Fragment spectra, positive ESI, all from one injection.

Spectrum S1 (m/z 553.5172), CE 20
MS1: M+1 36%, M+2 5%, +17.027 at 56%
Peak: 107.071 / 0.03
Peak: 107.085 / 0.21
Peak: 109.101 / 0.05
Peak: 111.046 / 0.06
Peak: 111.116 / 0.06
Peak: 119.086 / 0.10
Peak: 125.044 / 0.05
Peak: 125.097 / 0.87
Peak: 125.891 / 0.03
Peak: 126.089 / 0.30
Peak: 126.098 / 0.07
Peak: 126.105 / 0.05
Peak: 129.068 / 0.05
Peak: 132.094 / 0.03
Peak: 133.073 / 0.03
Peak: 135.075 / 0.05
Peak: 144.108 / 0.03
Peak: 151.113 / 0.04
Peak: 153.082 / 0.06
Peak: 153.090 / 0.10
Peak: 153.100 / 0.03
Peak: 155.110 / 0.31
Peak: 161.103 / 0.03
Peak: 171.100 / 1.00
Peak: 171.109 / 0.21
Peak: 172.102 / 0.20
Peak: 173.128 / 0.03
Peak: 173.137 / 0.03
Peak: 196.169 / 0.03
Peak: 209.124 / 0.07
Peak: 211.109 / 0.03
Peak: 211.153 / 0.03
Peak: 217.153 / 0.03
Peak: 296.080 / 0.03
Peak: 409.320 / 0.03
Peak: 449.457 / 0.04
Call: Fragment formulas: 171.100 C9H15O3+, 153.090 C9H13O2+, 125.097 C8H13O+, 119.086 C9H11+, 111.046 C6H7O2+, 107.085 C8H11+. Best ion formula, uncertain: C35H69O4+. (p = 0.75). RT = 6.0 min

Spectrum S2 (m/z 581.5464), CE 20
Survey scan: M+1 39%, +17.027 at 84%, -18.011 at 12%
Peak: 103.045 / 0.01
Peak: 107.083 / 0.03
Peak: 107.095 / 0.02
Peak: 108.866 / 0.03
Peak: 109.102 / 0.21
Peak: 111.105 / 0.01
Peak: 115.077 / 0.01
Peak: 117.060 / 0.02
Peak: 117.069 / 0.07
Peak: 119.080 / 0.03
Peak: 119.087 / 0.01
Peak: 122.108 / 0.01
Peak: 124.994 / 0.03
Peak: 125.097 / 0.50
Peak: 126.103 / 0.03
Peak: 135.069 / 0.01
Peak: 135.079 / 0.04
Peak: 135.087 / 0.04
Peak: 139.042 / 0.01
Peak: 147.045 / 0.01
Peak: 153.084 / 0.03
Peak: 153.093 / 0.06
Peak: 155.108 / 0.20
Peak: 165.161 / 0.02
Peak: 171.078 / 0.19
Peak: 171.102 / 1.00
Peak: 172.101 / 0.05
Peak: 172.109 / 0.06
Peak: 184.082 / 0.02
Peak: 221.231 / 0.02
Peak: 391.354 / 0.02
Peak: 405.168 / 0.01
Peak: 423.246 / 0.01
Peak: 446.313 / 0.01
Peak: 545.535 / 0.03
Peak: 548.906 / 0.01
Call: Best ion formula, uncertain: C37H73O4+. Another ion of the same compound would help confirm this. (p = 0.89). RT = 6.5 min

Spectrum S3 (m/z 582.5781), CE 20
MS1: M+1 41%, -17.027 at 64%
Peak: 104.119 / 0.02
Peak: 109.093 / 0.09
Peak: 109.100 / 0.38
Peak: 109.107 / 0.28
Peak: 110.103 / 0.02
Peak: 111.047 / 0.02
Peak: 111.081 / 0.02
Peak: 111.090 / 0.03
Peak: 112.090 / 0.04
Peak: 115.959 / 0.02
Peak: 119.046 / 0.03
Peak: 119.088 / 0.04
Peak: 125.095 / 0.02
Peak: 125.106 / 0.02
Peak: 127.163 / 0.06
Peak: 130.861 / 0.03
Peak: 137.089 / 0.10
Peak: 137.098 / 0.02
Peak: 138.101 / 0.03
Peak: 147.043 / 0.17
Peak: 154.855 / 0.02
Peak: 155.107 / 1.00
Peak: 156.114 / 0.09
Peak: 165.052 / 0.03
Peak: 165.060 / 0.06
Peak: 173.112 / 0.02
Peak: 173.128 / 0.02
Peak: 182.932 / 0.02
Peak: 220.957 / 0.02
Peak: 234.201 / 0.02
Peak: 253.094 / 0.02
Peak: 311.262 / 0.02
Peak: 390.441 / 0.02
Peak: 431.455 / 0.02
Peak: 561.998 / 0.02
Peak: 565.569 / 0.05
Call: Candidate ion formulas, none certain: C37H76NO3+, score 0.67. The first would be C37H75NO3 as [M+H]+. RT = 6.9 min

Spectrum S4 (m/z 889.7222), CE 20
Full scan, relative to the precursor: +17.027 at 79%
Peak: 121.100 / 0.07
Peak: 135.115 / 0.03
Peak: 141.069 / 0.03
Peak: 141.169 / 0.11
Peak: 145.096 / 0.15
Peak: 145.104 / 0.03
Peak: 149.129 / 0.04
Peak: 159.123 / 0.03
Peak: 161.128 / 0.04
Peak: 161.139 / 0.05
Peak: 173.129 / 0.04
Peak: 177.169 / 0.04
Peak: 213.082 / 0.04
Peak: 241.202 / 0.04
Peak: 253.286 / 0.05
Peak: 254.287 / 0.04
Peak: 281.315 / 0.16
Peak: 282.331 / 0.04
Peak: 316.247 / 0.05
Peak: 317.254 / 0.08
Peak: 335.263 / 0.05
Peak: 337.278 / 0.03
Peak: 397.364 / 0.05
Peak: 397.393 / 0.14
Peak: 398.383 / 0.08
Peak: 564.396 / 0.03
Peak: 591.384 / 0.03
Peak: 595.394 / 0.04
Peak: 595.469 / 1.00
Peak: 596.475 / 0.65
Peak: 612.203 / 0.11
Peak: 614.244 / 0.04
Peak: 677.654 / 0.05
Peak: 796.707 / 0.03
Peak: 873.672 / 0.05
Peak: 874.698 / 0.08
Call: Main product ions: 595.469 C39H63O4+, 121.100 C9H13+. Best ion formula, uncertain: C58H97O6+. RT = 7.1 min

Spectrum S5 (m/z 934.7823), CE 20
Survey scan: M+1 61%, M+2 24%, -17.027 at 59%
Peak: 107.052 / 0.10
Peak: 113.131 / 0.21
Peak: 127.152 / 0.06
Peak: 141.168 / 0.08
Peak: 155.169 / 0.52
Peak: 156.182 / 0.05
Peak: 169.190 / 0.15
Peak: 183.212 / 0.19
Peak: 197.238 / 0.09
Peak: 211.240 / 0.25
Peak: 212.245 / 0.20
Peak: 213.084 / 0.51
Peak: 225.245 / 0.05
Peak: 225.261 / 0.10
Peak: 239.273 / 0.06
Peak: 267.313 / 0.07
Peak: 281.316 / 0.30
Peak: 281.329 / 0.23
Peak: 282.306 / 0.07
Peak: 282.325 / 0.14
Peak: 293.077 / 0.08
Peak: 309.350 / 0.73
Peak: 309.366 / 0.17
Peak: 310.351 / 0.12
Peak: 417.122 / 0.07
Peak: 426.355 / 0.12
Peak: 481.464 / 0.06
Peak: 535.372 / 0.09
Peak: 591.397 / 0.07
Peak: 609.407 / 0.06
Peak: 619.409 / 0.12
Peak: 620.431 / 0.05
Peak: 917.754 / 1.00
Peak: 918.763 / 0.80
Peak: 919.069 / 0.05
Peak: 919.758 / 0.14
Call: Losses from the precursor: NH3 to 917.754. Main product ions: 918.763 C59H100NO6+, 917.754 C60H101O6+, 309.350 C22H45+, 211.240 C15H31+. Best ion formula, uncertain: C60H104NO6+. (p = 0.81). RT = 7.5 min

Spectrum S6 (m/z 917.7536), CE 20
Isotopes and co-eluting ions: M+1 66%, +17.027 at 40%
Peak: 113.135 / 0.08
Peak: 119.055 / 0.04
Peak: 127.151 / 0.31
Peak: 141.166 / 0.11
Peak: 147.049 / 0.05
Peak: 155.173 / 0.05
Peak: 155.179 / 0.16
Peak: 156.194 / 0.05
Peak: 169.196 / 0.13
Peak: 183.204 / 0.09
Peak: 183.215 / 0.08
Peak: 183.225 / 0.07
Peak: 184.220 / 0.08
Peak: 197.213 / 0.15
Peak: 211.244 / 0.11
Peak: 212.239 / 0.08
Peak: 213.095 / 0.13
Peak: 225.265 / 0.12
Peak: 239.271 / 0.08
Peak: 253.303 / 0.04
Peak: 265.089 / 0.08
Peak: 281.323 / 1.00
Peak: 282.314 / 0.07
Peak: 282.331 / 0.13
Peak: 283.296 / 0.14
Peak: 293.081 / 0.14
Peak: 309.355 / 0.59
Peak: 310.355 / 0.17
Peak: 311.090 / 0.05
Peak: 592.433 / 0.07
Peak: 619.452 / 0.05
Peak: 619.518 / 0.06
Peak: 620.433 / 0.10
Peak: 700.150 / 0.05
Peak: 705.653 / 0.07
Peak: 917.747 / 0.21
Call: By mass alone: 169.196 C12H25+, 155.179 C11H23+. RT = 7.7 min

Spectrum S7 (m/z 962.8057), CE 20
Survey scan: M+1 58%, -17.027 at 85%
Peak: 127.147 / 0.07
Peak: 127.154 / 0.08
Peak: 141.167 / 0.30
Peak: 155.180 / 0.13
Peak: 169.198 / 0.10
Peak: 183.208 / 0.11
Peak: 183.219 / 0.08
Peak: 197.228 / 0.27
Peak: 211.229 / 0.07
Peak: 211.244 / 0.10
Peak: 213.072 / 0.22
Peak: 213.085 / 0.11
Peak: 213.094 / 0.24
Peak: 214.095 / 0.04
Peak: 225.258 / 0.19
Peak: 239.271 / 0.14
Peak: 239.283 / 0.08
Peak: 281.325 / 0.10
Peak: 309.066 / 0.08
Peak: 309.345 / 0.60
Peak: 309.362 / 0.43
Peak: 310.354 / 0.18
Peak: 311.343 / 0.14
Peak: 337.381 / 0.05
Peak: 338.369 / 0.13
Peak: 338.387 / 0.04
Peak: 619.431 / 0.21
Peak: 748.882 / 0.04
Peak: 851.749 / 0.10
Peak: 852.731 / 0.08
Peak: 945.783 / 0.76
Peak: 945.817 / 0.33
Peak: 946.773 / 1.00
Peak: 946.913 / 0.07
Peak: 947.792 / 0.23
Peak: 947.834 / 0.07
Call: Losses from the precursor: NH3 to 945.783. By mass alone: 155.180 C11H23+, 127.147 C9H19+. RT = 7.9 min

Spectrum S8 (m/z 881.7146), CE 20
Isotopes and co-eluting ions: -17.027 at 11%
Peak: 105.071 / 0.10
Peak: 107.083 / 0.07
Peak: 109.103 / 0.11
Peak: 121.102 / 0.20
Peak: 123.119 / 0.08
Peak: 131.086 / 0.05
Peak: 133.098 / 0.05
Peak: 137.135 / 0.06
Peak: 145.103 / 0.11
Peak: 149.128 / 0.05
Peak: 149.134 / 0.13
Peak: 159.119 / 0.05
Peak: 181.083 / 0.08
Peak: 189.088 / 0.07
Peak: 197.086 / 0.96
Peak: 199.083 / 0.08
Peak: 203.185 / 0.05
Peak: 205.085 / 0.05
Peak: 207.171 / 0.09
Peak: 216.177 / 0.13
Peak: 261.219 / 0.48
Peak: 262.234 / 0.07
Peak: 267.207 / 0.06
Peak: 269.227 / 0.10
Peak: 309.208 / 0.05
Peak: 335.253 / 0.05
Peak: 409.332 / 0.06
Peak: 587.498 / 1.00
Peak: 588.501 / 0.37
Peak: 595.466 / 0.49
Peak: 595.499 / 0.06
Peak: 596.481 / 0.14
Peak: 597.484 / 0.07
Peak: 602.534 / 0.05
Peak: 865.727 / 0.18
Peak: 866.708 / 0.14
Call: By mass alone: 149.134 C11H17+, 131.086 C10H11+, 121.102 C9H13+, 109.103 C8H13+, 105.071 C8H9+. RT = 7.9 min

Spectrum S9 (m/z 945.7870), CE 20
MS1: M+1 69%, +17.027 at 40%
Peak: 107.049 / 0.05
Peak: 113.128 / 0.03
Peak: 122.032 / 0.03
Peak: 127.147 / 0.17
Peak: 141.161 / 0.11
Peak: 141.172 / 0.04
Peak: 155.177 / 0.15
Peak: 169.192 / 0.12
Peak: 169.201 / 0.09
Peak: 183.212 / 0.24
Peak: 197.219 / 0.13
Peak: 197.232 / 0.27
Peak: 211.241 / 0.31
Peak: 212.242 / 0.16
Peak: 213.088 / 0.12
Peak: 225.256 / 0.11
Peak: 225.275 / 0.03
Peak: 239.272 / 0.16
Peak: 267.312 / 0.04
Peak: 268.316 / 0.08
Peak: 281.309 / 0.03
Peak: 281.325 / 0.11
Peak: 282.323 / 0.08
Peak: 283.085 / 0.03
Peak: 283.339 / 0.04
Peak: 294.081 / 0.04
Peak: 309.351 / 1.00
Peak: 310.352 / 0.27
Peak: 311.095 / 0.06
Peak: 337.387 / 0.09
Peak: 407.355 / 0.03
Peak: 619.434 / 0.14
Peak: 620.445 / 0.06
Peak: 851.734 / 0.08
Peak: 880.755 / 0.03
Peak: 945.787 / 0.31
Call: Best ion formula, uncertain: C62H105O6+. RT = 8.1 min

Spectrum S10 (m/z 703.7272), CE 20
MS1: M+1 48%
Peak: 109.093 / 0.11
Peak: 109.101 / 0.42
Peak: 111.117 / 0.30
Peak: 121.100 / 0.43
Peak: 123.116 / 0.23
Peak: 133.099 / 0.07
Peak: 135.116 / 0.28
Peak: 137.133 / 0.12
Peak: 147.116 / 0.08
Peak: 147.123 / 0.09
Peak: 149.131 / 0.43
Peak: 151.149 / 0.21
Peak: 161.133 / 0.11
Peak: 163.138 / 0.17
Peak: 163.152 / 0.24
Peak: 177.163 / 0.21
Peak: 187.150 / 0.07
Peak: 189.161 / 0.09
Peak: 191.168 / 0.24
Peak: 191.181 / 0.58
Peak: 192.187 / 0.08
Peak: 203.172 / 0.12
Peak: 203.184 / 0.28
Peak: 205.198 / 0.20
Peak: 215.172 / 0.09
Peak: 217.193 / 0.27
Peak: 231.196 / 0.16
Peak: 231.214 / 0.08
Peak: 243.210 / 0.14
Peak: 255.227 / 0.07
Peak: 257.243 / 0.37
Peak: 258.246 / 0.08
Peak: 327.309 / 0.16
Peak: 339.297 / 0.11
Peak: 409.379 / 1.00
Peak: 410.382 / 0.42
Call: By mass alone: 151.149 C11H19+, 111.117 C8H15+. RT = 8.6 min

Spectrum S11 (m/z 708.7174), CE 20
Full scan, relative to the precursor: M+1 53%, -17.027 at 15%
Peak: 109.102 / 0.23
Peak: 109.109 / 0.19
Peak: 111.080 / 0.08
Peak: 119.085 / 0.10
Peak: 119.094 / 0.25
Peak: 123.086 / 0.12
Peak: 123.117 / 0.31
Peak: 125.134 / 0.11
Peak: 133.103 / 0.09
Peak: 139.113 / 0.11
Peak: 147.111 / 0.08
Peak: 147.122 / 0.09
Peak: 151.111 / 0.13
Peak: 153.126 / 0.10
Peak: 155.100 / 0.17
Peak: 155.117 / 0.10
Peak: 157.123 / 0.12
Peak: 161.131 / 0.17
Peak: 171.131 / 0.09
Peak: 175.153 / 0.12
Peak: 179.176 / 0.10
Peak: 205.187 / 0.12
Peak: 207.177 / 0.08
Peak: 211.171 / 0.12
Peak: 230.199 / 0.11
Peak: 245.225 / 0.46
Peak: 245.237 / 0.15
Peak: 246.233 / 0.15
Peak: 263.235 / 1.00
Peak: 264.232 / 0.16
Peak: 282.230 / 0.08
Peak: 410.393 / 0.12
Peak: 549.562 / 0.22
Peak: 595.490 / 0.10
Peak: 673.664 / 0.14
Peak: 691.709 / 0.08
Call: By mass alone: 139.113 C9H15O+, 125.134 C9H17+, 109.102 C8H13+. Candidate ion formulas, none certain: C46H94NO3+, score 0.70. The first would be C46H90O3 as [M+NH4]+. RT = 8.9 min

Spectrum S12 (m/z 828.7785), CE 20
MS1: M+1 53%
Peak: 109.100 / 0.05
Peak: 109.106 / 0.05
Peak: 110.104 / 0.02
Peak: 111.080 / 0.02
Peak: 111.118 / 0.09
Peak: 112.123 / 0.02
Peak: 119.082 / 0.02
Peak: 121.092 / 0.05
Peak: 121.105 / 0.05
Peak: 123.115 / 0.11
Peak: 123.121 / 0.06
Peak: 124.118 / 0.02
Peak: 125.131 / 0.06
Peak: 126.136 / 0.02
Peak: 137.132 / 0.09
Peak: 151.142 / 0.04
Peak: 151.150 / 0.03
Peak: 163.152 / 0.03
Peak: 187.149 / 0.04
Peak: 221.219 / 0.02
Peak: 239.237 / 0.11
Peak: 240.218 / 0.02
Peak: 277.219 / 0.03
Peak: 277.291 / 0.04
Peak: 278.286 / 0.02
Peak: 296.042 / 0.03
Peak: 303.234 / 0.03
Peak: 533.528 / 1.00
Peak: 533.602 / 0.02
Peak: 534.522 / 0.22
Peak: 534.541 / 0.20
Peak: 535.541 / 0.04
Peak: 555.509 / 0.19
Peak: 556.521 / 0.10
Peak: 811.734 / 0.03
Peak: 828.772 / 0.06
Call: By mass alone: 125.131 C9H17+, 111.118 C8H15+. RT = 9.2 min

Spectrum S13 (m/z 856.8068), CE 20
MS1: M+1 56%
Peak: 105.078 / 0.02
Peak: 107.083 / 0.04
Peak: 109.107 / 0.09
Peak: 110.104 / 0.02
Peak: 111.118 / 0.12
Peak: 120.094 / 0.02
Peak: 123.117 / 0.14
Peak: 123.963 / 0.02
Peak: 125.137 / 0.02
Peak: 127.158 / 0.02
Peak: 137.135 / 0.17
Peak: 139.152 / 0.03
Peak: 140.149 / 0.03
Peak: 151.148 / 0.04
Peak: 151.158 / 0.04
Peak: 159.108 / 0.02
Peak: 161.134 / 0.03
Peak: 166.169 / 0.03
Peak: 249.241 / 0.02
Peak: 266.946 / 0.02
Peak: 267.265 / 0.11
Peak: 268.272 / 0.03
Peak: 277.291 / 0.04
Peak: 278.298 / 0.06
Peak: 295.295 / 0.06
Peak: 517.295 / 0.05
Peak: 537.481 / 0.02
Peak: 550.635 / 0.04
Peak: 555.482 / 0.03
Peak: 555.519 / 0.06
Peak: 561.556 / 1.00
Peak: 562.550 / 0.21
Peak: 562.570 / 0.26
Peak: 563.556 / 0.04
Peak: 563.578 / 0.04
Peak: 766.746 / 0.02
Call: By mass alone: 123.117 C9H15+, 111.118 C8H15+. RT = 9.7 min

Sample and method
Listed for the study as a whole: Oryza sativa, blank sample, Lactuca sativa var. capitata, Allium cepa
MS platform: Waters Xevo G2 Q-Tof
Sample: tissue: calyx; organism: Fragaria x ananassa
Title: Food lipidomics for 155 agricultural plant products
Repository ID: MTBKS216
